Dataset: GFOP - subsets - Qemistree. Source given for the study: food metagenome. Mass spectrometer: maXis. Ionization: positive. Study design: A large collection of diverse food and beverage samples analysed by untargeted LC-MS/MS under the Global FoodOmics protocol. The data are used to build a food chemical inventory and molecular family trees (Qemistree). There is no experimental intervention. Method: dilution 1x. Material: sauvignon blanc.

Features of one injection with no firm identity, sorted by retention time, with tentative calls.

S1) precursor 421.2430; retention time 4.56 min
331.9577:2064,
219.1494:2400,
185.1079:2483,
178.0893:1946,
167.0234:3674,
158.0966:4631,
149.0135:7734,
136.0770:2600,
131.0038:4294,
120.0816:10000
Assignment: Fragments with one fitting formula: 158.0966 C11H12N+, 120.0816 C8H10N+. Commonly read as 120.0816 (phenylalanine immonium), though other structures fit. No formula scored well. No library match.

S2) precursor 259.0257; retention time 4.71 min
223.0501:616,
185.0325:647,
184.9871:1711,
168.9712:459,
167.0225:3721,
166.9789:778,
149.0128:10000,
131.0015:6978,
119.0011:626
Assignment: Likely metal adduct ion. Estimated probability 0.82.

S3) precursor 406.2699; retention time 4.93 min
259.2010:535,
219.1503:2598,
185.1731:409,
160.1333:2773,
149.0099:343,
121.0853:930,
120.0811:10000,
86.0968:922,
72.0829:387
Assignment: Fragments with one fitting formula: 160.1333 C8H18NO2+, 120.0811 C8H10N+, 86.0968 C5H12N+. Commonly read as 120.0811 (phenylalanine immonium), though other structures fit. Candidate ion formulas, none certain: C22H36N3O4+, score 0.09. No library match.

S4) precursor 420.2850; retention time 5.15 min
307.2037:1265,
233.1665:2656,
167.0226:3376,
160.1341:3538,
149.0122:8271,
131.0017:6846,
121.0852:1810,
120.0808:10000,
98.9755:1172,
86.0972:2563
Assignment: C23H38N3O4+; most likely C23H37N3O4 as [M+H]+. No structure assigned.

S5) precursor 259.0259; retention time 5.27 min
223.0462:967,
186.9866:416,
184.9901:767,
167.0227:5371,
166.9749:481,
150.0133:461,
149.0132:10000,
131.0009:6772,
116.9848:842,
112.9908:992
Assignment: Likely metal adduct ion. Estimated probability 0.82.

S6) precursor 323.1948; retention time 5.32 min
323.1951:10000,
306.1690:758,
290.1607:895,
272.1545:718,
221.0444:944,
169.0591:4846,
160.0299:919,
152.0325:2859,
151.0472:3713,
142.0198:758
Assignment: [M+Na]+ of C15H28N2O4; best candidate, uncertain: Gln-C10:0, CCCCCCCCCC(=O)NC(CCC(N)=O)C(=O)O. Class: Carboxylic acids and derivatives. Another ion of the same compound would help confirm this. Estimated probability 0.61.
Peak assignments: 151.0472 C5H8N2NaO2+; 152.0325 C5H7NNaO3+; 169.0591 C5H10N2NaO3+; 306.1690 C15H25NNaO4+ (loss of NH3); 323.1951 C15H28N2NaO4+ precursor

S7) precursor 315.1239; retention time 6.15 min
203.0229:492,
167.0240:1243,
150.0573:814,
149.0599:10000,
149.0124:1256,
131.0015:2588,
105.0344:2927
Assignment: [M+H]+ of C18H18O5; best candidate, uncertain: Diethylene glycol dibenzoate, O=C(OCCOCCOC(=O)c1ccccc1)c1ccccc1. Estimated probability 0.68.
Peak assignments: 105.0344 C7H5O+; 149.0599 C9H9O2+
Possible structures for C18H18O5 [M+H]+ (probability): Diethylene glycol dibenzoate, O=C(OCCOCCOC(=O)c1ccccc1)c1ccccc1: 68%; none of these: 32%

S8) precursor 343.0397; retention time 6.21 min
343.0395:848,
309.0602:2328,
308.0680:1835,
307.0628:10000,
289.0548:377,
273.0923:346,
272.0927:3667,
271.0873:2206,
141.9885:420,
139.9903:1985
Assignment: Best structure, with high confidence: Boscalid, O=C(Nc1ccccc1-c1ccc(Cl)cc1)c1cccnc1Cl (C18H12Cl2N2O, [M+H]+).

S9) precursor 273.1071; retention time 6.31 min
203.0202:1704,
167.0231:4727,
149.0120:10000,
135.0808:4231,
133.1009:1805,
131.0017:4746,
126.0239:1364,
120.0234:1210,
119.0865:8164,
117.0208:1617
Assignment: Fragments with one fitting formula: 135.0808 C9H11O+, 133.1009 C10H13+. No formula scored well. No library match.

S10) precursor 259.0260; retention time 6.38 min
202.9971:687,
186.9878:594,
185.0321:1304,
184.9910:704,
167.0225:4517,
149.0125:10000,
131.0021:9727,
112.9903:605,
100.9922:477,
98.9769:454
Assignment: Likely metal adduct ion. Estimated probability 0.82.

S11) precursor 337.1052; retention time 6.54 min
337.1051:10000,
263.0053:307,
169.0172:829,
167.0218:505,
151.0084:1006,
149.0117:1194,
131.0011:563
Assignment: The ion is C18H18NaO5+. Another ion of the same compound would help confirm this.

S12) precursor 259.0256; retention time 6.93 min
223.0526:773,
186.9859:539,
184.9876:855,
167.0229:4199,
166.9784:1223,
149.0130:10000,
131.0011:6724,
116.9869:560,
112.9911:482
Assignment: Likely metal adduct ion. Estimated probability 0.82.

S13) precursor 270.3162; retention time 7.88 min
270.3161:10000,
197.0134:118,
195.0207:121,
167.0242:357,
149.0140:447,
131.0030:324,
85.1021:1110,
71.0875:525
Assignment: The ion is C18H40N+.

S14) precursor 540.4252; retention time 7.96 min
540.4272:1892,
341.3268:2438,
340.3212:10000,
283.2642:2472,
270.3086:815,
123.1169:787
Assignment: C31H58NO6+; most likely C31H57NO6 as [M+H]+. No structure assigned. Class: Fatty Acyls. Estimated probability 0.80.
Peak assignments: 123.1169 C9H15+; 283.2642 C18H35O2+; 340.3212 C21H42NO2+; 540.4272 C31H58NO6+ precursor
Possible structures for C31H57NO6 [M+H]+ (probability): CCCCCCCCCCCCCCCC(=O)OCCN1C(C)(C)CC(OC(=O)CCC(=O)O)CC1(C)C (in silico): 23%; none of these: 77%

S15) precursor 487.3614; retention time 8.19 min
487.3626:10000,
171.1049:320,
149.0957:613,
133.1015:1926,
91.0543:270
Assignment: C25H52NaO7+; most likely C25H52O7 as [M+Na]+. No structure assigned. Another ion of the same compound would help confirm this. Estimated probability 0.84.
Peak assignments: 91.0543 C7H7+; 133.1015 C10H13+; 149.0957 C10H13O+; 487.3626 C25H52NaO7+ precursor

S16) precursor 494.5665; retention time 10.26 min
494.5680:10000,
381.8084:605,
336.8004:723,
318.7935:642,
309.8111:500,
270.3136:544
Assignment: Ion formula probably C34H72N+. This scan alone may not settle the call.

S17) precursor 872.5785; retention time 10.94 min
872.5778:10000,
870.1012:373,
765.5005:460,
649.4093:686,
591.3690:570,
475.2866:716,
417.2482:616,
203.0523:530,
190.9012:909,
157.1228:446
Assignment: Ion formula probably C50H83NO9P+. This scan alone may not settle the call.

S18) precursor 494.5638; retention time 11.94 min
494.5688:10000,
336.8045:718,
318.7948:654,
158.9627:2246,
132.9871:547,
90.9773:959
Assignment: Likely inorganic or metal-containing ion. Estimated probability 0.65.

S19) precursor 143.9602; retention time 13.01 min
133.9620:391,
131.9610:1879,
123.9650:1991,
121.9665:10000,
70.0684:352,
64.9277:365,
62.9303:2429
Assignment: Likely inorganic or metal-containing ion. Estimated probability 0.80.

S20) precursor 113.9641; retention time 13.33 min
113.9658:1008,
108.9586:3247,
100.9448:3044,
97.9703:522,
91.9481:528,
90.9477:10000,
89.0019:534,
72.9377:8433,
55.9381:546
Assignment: Likely inorganic or metal-containing ion. Estimated probability 0.80.

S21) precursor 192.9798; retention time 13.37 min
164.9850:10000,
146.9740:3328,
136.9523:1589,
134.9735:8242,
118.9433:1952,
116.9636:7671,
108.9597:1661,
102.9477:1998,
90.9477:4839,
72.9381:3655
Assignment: Likely inorganic or metal-containing ion. Estimated probability 0.80.

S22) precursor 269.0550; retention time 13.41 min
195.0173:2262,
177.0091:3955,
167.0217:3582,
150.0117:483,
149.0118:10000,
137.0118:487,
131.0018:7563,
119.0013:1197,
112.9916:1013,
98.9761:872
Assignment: Likely metal adduct ion. Estimated probability 0.70.

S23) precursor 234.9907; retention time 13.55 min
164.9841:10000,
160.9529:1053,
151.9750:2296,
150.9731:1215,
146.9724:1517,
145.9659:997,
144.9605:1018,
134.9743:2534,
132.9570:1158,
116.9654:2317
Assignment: Likely inorganic or metal-containing ion. Estimated probability 0.80.

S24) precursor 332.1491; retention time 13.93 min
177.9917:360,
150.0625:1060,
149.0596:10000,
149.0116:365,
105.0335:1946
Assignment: Likely Diethylene glycol dibenzoate, O=C(OCCOCCOC(=O)c1ccccc1)c1ccccc1 or a close isomer (C18H18O5, [M+NH4]+). Class: Benzene and substituted derivatives. Estimated probability 0.89.
Peak assignments: 105.0335 C7H5O+; 149.0596 C9H9O2+
Possible structures for C18H18O5 [M+NH4]+ (probability): Diethylene glycol dibenzoate, O=C(OCCOCCOC(=O)c1ccccc1)c1ccccc1: 49%; none of these: 51%
